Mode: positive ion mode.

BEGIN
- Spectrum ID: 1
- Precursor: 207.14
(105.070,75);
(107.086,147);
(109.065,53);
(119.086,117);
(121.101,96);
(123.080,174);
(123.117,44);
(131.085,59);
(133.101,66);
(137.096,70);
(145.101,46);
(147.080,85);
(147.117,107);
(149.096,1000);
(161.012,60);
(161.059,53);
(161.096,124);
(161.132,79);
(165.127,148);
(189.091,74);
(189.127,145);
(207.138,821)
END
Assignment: Small ions: 119.086 C9H11+, 109.065 C7H9O+, 107.086 C8H11+, 105.070 C8H9+. Elutes at 2.1 min.

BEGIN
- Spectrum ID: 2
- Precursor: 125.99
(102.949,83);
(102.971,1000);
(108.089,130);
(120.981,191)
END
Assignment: Reads as inorganic or metal-containing ion. Elutes at 2.1 min.

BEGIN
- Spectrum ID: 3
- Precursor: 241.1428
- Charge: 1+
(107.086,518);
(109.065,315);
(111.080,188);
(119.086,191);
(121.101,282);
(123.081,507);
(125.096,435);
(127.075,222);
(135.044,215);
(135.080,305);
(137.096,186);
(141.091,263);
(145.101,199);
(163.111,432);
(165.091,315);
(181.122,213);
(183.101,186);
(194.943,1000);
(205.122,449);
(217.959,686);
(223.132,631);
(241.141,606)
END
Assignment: Small ions: 163.111 C11H15O+, 137.096 C9H13O+, 135.080 C9H11O+, 127.075 C7H11O2+, 125.096 C8H13O+, 123.081 C8H11O+, 119.086 C9H11+, 111.080 C7H11O+, 109.065 C7H9O+, 107.086 C8H11+. Elutes at 2.1 min.

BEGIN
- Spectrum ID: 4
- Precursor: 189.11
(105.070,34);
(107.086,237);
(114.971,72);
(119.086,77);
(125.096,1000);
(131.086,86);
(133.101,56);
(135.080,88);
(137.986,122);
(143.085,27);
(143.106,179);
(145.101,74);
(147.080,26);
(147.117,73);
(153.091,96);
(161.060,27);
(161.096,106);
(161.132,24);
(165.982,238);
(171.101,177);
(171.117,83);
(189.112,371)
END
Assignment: Small ions: 171.101 C9H15O3+. Elutes at 2.1 min.

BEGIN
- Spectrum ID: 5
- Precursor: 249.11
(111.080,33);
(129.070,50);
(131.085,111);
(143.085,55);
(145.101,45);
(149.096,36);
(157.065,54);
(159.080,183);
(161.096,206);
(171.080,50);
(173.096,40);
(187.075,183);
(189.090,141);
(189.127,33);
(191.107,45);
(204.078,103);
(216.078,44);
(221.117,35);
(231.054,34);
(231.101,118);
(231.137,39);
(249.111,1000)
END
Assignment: Small ions: 149.096 C10H13O+, 145.101 C11H13+, 143.085 C11H11+, 111.080 C7H11O+. Elutes at 2.1 min.

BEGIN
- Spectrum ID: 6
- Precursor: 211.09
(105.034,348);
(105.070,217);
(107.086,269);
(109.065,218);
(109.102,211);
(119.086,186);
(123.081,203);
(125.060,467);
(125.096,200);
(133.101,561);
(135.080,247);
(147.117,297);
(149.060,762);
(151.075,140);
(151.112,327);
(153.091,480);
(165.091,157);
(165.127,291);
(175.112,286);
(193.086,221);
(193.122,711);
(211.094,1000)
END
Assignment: Small ions: 151.112 C10H15O+, 147.117 C11H15+, 135.080 C9H11O+, 133.101 C10H13+, 125.096 C8H13O+, 123.081 C8H11O+, 119.086 C9H11+, 109.102 C8H13+, 109.065 C7H9O+, 107.086 C8H11+, 105.070 C8H9+. Elutes at 2.1 min.

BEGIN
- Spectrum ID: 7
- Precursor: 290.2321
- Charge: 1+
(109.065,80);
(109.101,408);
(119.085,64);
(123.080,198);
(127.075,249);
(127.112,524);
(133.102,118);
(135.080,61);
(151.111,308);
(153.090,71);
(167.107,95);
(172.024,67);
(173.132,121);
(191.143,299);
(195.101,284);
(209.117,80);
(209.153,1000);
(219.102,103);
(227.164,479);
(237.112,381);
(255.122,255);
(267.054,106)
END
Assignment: Small ions: 127.112 C8H15O+. Elutes at 2.1 min.

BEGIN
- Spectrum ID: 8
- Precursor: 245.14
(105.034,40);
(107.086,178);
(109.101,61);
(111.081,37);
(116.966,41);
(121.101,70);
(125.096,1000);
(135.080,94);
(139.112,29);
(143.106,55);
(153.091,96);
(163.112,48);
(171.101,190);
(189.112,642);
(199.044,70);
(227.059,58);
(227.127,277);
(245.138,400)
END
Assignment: Small ions: 171.101 C9H15O3+, 143.106 C8H15O2+, 125.096 C8H13O+, 109.101 C8H13+, 107.086 C8H11+. Elutes at 2.1 min.

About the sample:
Organisms in the study include: Homo sapiens, Felis catus
Instrument: qExactive
Preparation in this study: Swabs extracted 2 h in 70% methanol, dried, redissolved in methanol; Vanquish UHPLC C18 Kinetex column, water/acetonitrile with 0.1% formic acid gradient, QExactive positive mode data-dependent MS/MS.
Extract: 70% methanol swab extract
Method: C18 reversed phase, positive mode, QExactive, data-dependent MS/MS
Project: Fermentation Festival Samples GNPS
